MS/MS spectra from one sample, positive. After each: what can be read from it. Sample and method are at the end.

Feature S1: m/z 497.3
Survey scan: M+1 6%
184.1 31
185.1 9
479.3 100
Best ion formula, uncertain: C24H51NO7P+. The selected precursor is its M+1 isotope peak. tR 43.0 min. CE 35.

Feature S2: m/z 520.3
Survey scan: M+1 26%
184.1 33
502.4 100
Best ion formula, uncertain: C26H51NO7P+. A better scan would help confirm this. tR 39.6 min. CE 35.

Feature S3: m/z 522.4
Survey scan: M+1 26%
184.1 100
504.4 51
Best ion formula, uncertain: C26H53NO7P+. A better scan would help confirm this. tR 43.3 min. CE 35.

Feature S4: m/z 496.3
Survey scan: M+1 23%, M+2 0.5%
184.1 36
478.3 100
Best ion formula, uncertain: C24H51NO7P+. A better scan would help confirm this. tR 42.9 min. CE 35.

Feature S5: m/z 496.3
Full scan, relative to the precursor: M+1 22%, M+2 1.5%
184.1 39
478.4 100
Best ion formula, uncertain: C24H51NO7P+. A better scan would help confirm this. tR 43.0 min. CE 35.

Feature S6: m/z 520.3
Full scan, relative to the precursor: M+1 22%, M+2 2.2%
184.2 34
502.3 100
Best ion formula, uncertain: C26H51NO7P+. A better scan would help confirm this. tR 39.7 min. CE 35.

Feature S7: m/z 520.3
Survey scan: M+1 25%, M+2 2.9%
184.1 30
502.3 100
Best ion formula, uncertain: C26H51NO7P+. A better scan would help confirm this. tR 39.7 min. CE 35.

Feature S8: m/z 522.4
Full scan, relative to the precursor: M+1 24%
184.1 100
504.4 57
Best ion formula, uncertain: C26H53NO7P+. A better scan would help confirm this. tR 43.2 min. CE 35.

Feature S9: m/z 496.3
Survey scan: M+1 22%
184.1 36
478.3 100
Best ion formula, uncertain: C24H51NO7P+. A better scan would help confirm this. tR 43.0 min. CE 35.

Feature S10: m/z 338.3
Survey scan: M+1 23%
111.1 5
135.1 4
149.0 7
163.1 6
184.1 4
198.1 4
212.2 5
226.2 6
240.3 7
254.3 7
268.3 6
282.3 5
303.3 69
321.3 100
Ion formula C22H44NO+; adduct and structure open. A better scan would help confirm this. tR 41.7 min. CE 35.

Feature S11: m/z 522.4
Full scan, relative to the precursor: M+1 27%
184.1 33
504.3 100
Ion formula C26H53NO7P+; adduct and structure open. A better scan would help confirm this. tR 44.9 min. CE 35.

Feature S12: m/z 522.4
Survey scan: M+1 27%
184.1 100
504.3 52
Best ion formula, uncertain: C26H53NO7P+. A better scan would help confirm this. tR 43.3 min. CE 35.

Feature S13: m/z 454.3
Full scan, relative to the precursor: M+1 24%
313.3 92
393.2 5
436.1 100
Best ion formula, uncertain: C21H45NO7P+. A better scan would help confirm this. tR 39.9 min. CE 35.

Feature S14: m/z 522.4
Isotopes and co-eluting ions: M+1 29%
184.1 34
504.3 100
Best ion formula, uncertain: C26H53NO7P+. tR 44.8 min. CE 35.

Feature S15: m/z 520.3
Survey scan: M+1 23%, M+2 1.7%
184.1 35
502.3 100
Best ion formula, uncertain: C26H51NO7P+. A better scan would help confirm this. tR 39.7 min. CE 35.

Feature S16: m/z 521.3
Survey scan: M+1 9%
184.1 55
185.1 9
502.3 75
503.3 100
A weak lead: LPC 18:2, C26H51NO7P, [M]+. The selected precursor is its M+1 isotope peak. tR 39.6 min. CE 35.

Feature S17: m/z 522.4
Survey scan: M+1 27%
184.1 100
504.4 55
Best ion formula, uncertain: C26H53NO7P+. A better scan would help confirm this. tR 43.3 min. CE 35.

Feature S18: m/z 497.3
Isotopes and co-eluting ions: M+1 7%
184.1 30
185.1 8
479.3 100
Best ion formula, uncertain: C24H51NO7P+. The selected precursor is its M+1 isotope peak. tR 42.9 min. CE 35.

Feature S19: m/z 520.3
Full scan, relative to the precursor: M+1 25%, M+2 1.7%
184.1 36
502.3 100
Best ion formula, uncertain: C26H51NO7P+. A better scan would help confirm this. tR 39.8 min. CE 35.

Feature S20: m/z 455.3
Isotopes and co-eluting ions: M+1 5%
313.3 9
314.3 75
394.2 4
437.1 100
Best ion formula, uncertain: C21H45NO7P+. The selected precursor is its M+1 isotope peak. tR 40.0 min. CE 35.

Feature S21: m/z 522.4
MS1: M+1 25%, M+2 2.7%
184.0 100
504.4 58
Best ion formula, uncertain: C26H53NO7P+. tR 43.2 min. CE 35.

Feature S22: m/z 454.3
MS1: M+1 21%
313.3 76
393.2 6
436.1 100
Best ion formula, uncertain: C21H45NO7P+. A better scan would help confirm this. tR 39.9 min. CE 35.

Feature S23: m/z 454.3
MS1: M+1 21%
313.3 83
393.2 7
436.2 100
Best ion formula, uncertain: C21H45NO7P+. tR 40.0 min. CE 35.

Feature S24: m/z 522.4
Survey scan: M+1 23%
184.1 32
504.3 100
Ion formula C26H53NO7P+; adduct and structure open. A better scan would help confirm this. tR 45.0 min. CE 35.

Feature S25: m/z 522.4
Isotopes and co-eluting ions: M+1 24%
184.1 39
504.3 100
Ion formula C26H53NO7P+; adduct and structure open. A better scan would help confirm this. tR 44.9 min. CE 35.

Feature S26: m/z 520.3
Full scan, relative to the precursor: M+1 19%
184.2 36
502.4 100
Best ion formula, uncertain: C26H51NO7P+. A better scan would help confirm this. tR 39.8 min. CE 35.

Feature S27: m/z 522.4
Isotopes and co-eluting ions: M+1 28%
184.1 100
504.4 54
Best ion formula, uncertain: C26H53NO7P+. A better scan would help confirm this. tR 43.2 min. CE 35.

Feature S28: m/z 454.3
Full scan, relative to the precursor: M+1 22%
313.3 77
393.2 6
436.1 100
Best ion formula, uncertain: C21H45NO7P+. A better scan would help confirm this. tR 39.9 min. CE 35.

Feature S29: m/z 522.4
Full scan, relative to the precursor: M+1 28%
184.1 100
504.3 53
Best ion formula, uncertain: C26H53NO7P+. A better scan would help confirm this. tR 43.4 min. CE 35.

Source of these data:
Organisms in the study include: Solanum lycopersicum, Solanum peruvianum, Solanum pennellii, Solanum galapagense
MS platform: LTQ-FT (Thermo Fisher Scientific)
Run details: cultivar: LA1408; organism: Solanum galapagense; tissue: fruit
Data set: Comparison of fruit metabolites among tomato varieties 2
